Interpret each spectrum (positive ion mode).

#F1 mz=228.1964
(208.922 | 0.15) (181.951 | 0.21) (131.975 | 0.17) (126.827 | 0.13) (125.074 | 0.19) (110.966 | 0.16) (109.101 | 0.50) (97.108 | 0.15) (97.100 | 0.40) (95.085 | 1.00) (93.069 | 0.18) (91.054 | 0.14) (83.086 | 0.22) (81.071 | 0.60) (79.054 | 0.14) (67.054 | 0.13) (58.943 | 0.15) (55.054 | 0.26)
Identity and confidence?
Ion formula probably C13H26NO2+. Confidence 0.76. tR 488 s.
Assigned peaks: 55.054 C4H7+; 67.054 C5H7+; 79.054 C6H7+; 81.071 C6H9+; 83.086 C6H11+; 91.054 C7H7+; 95.085 C7H11+; 97.100 C7H13+; 109.101 C8H13+

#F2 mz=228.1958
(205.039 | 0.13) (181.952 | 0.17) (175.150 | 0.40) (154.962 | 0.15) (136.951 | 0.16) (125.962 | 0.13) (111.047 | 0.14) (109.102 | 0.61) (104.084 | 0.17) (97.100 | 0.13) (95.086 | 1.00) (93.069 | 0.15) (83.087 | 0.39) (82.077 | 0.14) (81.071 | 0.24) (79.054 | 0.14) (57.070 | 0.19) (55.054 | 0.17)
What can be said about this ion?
The ion is C13H26NO2+. tR 489 s.

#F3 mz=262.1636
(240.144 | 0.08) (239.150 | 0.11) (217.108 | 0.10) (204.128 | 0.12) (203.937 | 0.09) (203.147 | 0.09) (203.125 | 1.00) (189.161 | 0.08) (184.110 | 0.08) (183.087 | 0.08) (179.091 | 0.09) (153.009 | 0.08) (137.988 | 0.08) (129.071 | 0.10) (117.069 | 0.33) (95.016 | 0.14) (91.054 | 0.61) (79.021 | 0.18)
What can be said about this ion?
Small ions: 91.054 C7H7+. tR 489 s.

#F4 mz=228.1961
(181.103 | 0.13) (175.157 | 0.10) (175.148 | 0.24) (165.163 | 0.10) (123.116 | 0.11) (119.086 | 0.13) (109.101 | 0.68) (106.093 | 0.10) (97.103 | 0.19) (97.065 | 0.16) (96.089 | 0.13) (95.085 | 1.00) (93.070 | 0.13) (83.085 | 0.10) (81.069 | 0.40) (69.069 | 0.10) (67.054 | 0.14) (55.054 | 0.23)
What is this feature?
C13H26NO2+; most likely C13H22O2 as [M+NH4]+. No structure assigned. Confidence 0.82. tR 490 s.
Assigned peaks: 55.054 C4H7+; 67.054 C5H7+; 69.069 C5H9+; 81.069 C6H9+; 83.085 C6H11+; 93.070 C7H9+; 95.085 C7H11+; 97.065 C6H9O+; 109.101 C8H13+; 119.086 C9H11+; 123.116 C9H15+; 175.148 C13H19+

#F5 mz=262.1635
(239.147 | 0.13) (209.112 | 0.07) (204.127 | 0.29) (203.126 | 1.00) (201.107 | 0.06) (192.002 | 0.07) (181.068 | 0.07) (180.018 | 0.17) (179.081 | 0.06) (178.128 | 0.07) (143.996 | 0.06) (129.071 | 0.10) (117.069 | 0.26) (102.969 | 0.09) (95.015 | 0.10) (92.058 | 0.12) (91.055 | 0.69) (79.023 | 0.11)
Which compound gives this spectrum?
Small ions: 129.071 C10H9+, 91.055 C7H7+. tR 490 s.

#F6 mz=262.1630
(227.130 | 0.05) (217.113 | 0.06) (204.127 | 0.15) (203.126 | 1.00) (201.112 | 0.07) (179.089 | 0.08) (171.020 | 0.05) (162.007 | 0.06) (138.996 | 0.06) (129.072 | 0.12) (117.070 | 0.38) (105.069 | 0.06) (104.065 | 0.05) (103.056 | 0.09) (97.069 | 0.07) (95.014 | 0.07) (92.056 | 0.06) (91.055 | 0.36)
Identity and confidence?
Small ions: 117.070 C9H9+, 105.069 C8H9+, 91.055 C7H7+. tR 491 s.

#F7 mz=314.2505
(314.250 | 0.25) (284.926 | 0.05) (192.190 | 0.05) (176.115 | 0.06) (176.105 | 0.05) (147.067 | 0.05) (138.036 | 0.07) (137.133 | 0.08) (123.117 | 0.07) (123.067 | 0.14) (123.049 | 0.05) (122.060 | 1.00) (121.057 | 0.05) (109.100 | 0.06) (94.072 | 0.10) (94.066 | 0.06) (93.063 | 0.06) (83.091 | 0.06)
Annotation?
Small ions: 137.133 C10H17+, 123.117 C9H15+. tR 491 s.

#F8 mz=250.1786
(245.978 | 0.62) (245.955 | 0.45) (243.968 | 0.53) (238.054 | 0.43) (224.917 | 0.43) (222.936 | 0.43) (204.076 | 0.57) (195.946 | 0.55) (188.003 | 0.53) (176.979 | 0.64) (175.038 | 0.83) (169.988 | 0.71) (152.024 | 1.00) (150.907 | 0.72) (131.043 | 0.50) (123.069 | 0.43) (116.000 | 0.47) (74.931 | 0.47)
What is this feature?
Unknown. tR 492 s.

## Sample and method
Sample origin: Dictyotales
MS platform: UHPLC-ESI-MS qTof
Preparation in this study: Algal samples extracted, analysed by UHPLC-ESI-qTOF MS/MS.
Study: Dictyotales metabolomes and phylogeny project
Repository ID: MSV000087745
